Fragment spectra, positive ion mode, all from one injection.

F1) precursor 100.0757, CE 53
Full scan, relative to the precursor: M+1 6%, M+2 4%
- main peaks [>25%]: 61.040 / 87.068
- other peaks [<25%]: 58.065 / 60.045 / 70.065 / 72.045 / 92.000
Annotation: Ion formula C5H10NO+; adduct and structure open. (p = 0.90). RT = 31.8 min.
Peak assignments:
72.045 = C3H6NO+ loss of C2H4
70.065 = C4H8N+ loss of CH2O
60.045 = C2H6NO+ loss of C3H4
58.065 = C3H8N+ loss of C2H2O

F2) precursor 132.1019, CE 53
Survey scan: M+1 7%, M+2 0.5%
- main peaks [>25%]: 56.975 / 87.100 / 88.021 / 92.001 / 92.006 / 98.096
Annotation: Ion formula C6H14NO2+; adduct and structure open. Some main peaks are unassigned, so the spectrum may be mixed. RT = 31.8 min

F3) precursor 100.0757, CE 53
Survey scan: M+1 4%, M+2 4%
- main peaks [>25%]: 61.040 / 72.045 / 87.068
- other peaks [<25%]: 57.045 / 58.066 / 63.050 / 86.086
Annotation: Ion formula C5H10NO+; adduct and structure open. (p = 0.90). RT = 32.1 min.
Peak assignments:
72.045 = C3H6NO+ loss of C2H4
58.066 = C3H8N+ loss of C2H2O

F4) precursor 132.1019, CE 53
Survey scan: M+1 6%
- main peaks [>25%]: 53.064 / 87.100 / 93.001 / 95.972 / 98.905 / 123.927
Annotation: Ion formula C6H14NO2+; adduct and structure open. Some main peaks are unassigned, so the spectrum may be mixed. RT = 32.2 min

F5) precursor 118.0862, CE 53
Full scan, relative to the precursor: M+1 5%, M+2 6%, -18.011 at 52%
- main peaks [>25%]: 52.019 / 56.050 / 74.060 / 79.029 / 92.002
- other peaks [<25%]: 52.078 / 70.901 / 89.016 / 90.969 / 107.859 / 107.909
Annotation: Ion formula C5H12NO2+; adduct and structure open. This scan alone may not settle the call. (p = 0.97). RT = 32.4 min.
Peak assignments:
74.060 = C3H8NO+ loss of C2H4O
56.050 = C3H6N+ loss of C2H6O2
52.019 = C3H2N+ loss of C2H10O2

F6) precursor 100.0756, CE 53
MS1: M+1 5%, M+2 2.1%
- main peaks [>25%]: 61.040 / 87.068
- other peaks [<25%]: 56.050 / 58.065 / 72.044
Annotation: Ion formula C5H10NO+; adduct and structure open. (p = 0.90). RT = 32.5 min.
Peak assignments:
72.044 = C3H6NO+ loss of C2H4
58.065 = C3H8N+ loss of C2H2O
56.050 = C3H6N+ loss of C2H4O

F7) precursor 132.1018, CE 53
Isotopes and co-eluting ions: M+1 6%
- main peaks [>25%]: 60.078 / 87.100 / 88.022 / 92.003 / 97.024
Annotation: Tentative composition C6H14NO2+. Some main peaks are unassigned, so the spectrum may be mixed. RT = 32.6 min

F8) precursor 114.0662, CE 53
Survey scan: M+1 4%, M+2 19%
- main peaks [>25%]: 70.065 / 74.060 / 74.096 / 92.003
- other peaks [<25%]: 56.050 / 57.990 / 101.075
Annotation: Tentative composition C4H8N3O+. This scan alone may not settle the call. RT = 32.8 min

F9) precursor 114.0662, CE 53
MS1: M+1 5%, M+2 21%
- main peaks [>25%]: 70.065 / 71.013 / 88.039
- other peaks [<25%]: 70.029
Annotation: Likely formula C4H7N3O ([M+H]+, ion C4H8N3O+). RT = 32.9 min

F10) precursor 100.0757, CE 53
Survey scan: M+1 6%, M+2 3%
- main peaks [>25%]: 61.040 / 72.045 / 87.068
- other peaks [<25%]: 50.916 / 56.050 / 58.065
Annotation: Ion formula C5H10NO+; adduct and structure open. (p = 0.90). RT = 32.9 min.
Peak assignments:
72.045 = C3H6NO+ loss of C2H4
58.065 = C3H8N+ loss of C2H2O
56.050 = C3H6N+ loss of C2H4O

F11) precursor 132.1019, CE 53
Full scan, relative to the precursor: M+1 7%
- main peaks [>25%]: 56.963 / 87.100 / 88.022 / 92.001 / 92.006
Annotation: Ion formula C6H14NO2+; adduct and structure open. Some main peaks are unassigned, so the spectrum may be mixed. RT = 33.0 min

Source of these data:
Instrument: Thermo Q Exactive Orbitrap
Preparation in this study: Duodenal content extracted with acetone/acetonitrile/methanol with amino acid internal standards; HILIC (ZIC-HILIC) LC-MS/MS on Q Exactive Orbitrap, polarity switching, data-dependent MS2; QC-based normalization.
Run type: pooled QC
Sample: chromatography: HILIC; Merck SeQuant ZIC-HILIC (150 x 2.1 mm, 5 µm); material: Duodenum; sample source: Quality Control; treatment group: Quality Control
Project: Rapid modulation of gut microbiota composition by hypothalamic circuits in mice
